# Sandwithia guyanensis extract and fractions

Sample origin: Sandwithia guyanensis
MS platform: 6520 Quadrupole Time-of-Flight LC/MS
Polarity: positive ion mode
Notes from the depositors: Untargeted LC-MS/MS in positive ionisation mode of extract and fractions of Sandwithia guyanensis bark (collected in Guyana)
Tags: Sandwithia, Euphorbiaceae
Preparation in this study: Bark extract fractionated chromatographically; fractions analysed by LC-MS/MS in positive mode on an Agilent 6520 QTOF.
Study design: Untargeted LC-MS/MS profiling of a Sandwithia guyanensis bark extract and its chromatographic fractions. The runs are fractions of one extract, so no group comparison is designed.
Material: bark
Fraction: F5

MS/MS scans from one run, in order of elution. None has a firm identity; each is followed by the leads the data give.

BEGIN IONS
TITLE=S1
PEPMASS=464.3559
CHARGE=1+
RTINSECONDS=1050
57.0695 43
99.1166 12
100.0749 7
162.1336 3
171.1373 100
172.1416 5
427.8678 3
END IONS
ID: [M+NH4]+ of C24H46O7; probably Tetraethylene glycol di(2-ethylhexanoate), CCCCC(CC)C(=O)OCCOCCOCCOCCOC(=O)C(CC)CCCC or a near isomer.
Peaks: 57.0695: C4H9+; 99.1166: C7H15+; 171.1373: C10H19O2+
Possible structures for C24H46O7 [M+NH4]+ (probability): 0.37 Tetraethylene glycol di(2-ethylhexanoate), CCCCC(CC)C(=O)OCCOCCOCCOCCOC(=O)C(CC)CCCC; 0.63 something else

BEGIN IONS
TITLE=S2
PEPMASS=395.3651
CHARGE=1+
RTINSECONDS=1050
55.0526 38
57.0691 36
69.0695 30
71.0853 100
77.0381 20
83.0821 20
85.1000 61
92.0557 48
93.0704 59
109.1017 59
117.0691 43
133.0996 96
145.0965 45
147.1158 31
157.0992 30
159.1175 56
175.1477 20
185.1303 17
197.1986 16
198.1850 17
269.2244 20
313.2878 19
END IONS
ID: Ion formula probably C29H47+.

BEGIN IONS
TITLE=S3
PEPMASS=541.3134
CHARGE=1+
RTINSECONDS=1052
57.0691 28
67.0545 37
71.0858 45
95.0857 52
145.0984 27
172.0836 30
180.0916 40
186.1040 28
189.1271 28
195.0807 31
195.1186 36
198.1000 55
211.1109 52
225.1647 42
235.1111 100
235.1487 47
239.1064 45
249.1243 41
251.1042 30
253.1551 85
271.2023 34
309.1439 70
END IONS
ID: Low-mass fragments fit 95.0857 C7H11+, 71.0858 C5H11+, 67.0545 C5H7+.

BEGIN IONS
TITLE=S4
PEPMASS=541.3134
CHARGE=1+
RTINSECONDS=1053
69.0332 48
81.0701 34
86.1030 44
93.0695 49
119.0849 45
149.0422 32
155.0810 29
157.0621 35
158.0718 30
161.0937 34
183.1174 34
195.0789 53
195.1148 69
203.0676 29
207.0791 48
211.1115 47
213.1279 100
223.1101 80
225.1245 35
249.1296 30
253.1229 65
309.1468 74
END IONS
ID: Low-mass fragments fit 119.0849 C9H11+, 93.0695 C7H9+, 81.0701 C6H9+.

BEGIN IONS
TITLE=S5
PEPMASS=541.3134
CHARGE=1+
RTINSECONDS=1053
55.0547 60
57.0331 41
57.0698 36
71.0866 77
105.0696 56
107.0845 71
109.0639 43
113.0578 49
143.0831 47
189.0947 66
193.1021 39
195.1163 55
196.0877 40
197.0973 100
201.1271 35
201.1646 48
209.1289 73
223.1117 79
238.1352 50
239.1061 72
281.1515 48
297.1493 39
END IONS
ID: Ion formula probably C32H45O7+. Class: Steroids and steroid derivatives.
Peaks: 55.0547: C4H7+; 57.0331: C3H5O+; 57.0698: C4H9+; 105.0696: C8H9+; 109.0639: C7H9O+; 193.1021: C15H13+; 195.1163: C15H15+; 196.0877: C14H12O+•; 201.1271: C14H17O+; 201.1646: C15H21+; 223.1117: C16H15O+; 238.1352: C17H18O+•; 239.1061: C16H15O2+; 297.1493: C19H21O3+

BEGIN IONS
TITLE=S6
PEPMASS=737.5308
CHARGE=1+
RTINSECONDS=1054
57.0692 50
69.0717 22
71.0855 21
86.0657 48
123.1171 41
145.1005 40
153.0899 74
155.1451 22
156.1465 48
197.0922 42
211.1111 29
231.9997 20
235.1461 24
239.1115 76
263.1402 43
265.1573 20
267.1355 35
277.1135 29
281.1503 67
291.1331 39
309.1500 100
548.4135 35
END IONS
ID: Low-mass fragments fit 123.1171 C9H15+, 71.0855 C5H11+, 57.0692 C4H9+.

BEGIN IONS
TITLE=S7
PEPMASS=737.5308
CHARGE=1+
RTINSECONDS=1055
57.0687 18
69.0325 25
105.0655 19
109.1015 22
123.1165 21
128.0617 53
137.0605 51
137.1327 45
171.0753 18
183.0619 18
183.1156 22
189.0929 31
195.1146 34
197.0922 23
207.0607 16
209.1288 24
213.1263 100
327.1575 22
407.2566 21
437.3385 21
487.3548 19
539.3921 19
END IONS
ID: Low-mass fragments fit 137.1327 C10H17+, 137.0605 C8H9O2+, 123.1165 C9H15+, 109.1015 C8H13+, 105.0655 C3H9N2O2+.

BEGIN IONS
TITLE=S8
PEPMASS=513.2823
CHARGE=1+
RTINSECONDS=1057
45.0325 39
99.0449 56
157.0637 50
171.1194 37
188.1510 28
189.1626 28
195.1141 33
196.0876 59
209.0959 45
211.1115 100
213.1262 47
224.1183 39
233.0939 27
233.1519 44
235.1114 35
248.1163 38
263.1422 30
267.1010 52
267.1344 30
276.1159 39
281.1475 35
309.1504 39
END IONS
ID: Ion formula probably C30H41O7+. A better scan would help confirm this.

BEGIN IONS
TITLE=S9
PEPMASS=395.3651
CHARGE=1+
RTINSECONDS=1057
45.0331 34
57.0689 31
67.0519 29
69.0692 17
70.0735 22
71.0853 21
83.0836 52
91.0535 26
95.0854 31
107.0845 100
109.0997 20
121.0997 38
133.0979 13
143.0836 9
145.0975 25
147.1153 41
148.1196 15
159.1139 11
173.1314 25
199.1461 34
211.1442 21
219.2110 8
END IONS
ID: Ion formula probably C29H47+.

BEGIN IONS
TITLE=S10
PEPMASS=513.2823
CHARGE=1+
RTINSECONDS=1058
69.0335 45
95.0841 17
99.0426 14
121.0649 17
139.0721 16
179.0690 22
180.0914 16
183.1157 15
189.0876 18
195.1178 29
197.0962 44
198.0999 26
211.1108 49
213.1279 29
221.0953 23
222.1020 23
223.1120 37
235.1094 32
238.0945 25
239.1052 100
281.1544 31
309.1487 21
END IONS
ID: Ion formula probably C30H41O7+. A better scan would help confirm this.

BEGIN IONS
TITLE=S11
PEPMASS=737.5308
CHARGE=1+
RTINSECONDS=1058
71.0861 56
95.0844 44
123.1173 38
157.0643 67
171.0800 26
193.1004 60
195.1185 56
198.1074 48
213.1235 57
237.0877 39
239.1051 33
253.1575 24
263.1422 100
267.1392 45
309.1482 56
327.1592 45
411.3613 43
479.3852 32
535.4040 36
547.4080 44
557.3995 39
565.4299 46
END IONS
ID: Low-mass fragments fit 123.1173 C9H15+, 71.0861 C5H11+.

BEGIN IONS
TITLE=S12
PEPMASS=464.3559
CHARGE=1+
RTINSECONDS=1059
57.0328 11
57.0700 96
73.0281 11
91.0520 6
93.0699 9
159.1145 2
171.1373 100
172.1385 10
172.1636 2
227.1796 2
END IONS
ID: Likely Tetraethylene glycol di(2-ethylhexanoate), CCCCC(CC)C(=O)OCCOCCOCCOCCOC(=O)C(CC)CCCC (C24H46O7, [M+NH4]+). Class: Fatty Acyls.
Peaks: 57.0328: C3H5O+; 57.0700: C4H9+ (piece *CCCC); 73.0281: C3H5O2+; 93.0699: C7H9+; 171.1373: C10H19O2+ (piece *CCOC(=O)C(CC)CCCC)
Possible structures for C24H46O7 [M+NH4]+ (probability): 0.89 Tetraethylene glycol di(2-ethylhexanoate), CCCCC(CC)C(=O)OCCOCCOCCOCCOC(=O)C(CC)CCCC; 0.11 something else

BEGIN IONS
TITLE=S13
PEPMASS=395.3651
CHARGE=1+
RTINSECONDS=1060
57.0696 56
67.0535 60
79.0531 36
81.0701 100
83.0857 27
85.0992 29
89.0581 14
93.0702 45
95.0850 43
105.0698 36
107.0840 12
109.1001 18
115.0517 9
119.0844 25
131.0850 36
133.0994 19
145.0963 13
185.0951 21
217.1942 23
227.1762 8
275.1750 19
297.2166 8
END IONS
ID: Ion formula probably C29H47+.
Peaks: 57.0696: C4H9+; 67.0535: C5H7+; 81.0701: C6H9+; 83.0857: C6H11+; 93.0702: C7H9+; 95.0850: C7H11+; 105.0698: C8H9+; 131.0850: C10H11+; 217.1942: C16H25+

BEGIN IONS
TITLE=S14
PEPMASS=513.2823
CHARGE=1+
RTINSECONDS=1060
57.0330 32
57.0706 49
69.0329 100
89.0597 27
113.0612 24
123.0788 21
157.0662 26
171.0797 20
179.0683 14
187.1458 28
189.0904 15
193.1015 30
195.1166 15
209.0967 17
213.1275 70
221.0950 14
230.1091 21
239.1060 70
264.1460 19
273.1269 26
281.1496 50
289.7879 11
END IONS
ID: Ion formula probably C30H41O7+.
Peaks: 57.0330: C3H5O+; 57.0706: C4H9+; 69.0329: C4H5O+; 171.0797: C12H11O+; 189.0904: C12H13O2+; 193.1015: C15H13+; 195.1166: C15H15+; 209.0967: C15H13O+; 213.1275: C15H17O+; 230.1091: C18H14+•; 239.1060: C16H15O2+; 273.1269: C20H17O+

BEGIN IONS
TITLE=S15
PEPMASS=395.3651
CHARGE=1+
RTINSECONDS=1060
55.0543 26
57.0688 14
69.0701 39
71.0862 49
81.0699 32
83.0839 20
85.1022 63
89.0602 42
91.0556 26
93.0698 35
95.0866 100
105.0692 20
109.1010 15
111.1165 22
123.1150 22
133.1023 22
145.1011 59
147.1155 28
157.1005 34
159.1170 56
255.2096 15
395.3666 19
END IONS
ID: Ion formula probably C29H47+.
Peaks: 55.0543: C4H7+; 69.0701: C5H9+; 71.0862: C5H11+; 81.0699: C6H9+; 93.0698: C7H9+; 95.0866: C7H11+; 105.0692: C8H9+; 109.1010: C8H13+; 111.1165: C8H15+; 145.1011: C11H13+; 157.1005: C12H13+; 159.1170: C12H15+; 395.3666: C29H47+ (precursor)

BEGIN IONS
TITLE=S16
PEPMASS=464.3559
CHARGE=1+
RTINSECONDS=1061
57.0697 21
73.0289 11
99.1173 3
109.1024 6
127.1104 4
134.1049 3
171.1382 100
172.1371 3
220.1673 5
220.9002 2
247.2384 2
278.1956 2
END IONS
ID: Likely Tetraethylene glycol di(2-ethylhexanoate), CCCCC(CC)C(=O)OCCOCCOCCOCCOC(=O)C(CC)CCCC (C24H46O7, [M+NH4]+). Class: Fatty Acyls.
Peaks: 57.0697: C4H9+ (piece *CCCC); 73.0289: C3H5O2+; 171.1382: C10H19O2+ (piece *CCOC(=O)C(CC)CCCC)
Possible structures for C24H46O7 [M+NH4]+ (probability): 0.89 Tetraethylene glycol di(2-ethylhexanoate), CCCCC(CC)C(=O)OCCOCCOCCOCCOC(=O)C(CC)CCCC; 0.11 something else

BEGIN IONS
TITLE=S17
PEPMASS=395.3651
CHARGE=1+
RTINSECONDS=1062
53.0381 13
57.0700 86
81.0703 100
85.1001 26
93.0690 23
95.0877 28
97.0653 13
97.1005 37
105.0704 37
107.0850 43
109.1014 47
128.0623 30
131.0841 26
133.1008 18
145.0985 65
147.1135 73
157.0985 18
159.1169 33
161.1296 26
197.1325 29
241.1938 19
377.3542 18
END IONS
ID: Ion C29H47+, likely [M+H-2H2O]+ of C29H50O2; structure open. Class: Steroids and steroid derivatives.
Peaks: 53.0381: C4H5+; 57.0700: C4H9+; 81.0703: C6H9+; 93.0690: C7H9+; 97.1005: C7H13+; 105.0704: C8H9+; 107.0850: C8H11+; 109.1014: C8H13+; 128.0623: C10H8+•; 133.1008: C10H13+; 159.1169: C12H15+; 197.1325: C15H17+

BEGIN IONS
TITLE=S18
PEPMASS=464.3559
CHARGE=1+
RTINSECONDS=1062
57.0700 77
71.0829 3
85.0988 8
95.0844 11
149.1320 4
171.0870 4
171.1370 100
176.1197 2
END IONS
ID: Ion formula C24H50NO7+; adduct and structure open. A better scan would help confirm this.

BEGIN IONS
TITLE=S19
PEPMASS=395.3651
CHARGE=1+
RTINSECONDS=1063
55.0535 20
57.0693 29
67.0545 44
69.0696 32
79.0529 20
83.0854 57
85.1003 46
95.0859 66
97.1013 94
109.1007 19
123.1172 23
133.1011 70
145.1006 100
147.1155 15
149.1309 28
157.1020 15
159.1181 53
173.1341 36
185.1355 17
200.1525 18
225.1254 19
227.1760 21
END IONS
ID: Ion C29H47+, likely [M+H-2H2O]+ of C29H50O2; structure open. Class: Steroids and steroid derivatives.
Peaks: 55.0535: C4H7+; 57.0693: C4H9+; 67.0545: C5H7+; 69.0696: C5H9+; 83.0854: C6H11+; 85.1003: C6H13+; 95.0859: C7H11+; 97.1013: C7H13+; 109.1007: C8H13+; 123.1172: C9H15+; 133.1011: C10H13+; 145.1006: C11H13+; 157.1020: C12H13+

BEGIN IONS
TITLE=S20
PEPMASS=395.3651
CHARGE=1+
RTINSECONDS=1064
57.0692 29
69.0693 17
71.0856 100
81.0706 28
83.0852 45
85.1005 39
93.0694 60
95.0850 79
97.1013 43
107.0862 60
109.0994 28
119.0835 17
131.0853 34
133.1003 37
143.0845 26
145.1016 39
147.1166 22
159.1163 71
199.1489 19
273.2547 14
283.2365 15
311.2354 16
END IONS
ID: Ion formula probably C29H47+.
Peaks: 57.0692: C4H9+; 69.0693: C5H9+; 71.0856: C5H11+; 81.0706: C6H9+; 83.0852: C6H11+; 85.1005: C6H13+; 93.0694: C7H9+; 95.0850: C7H11+; 97.1013: C7H13+; 107.0862: C8H11+; 131.0853: C10H11+; 133.1003: C10H13+; 145.1016: C11H13+; 147.1166: C11H15+; 159.1163: C12H15+; 199.1489: C15H19+
Possible structures for C29H50O2 [M+H-2H2O]+ (probability): 0.06 Ikshusterol, CCC(CCC(C)C1CCC2C3C(O)C=C4CC(O)CCC4(C)C3CCC12C)C(C)C; 0.04 Stigmast-4-ene-3,6-diol, CCC(CCC(C)C1CCC2C3CC(O)C4=CC(O)CCC4(C)C3CCC12C)C(C)C; 0.90 something else

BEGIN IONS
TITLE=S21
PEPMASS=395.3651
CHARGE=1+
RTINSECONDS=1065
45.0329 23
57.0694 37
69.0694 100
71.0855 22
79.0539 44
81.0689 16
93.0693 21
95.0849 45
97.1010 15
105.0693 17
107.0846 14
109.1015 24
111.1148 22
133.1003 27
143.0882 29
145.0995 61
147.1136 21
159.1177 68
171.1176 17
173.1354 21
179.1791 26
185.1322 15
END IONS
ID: Ion formula probably C29H47+.
Peaks: 57.0694: C4H9+; 69.0694: C5H9+; 71.0855: C5H11+; 79.0539: C6H7+; 93.0693: C7H9+; 95.0849: C7H11+; 97.1010: C7H13+; 105.0693: C8H9+; 109.1015: C8H13+; 133.1003: C10H13+; 159.1177: C12H15+; 171.1176: C13H15+; 179.1791: C13H23+; 185.1322: C14H17+

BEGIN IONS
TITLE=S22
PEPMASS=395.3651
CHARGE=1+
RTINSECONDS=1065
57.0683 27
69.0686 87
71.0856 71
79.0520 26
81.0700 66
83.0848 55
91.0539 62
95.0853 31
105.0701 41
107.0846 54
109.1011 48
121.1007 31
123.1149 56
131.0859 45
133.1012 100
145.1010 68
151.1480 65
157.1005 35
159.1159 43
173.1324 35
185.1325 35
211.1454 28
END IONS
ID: Ion formula C29H47+; adduct and structure open. A better scan would help confirm this.
Peaks: 71.0856: C5H11+; 81.0700: C6H9+; 83.0848: C6H11+; 91.0539: C7H7+; 95.0853: C7H11+; 105.0701: C8H9+; 109.1011: C8H13+; 131.0859: C10H11+; 133.1012: C10H13+; 145.1010: C11H13+; 151.1480: C11H19+; 157.1005: C12H13+; 159.1159: C12H15+; 173.1324: C13H17+; 185.1325: C14H17+
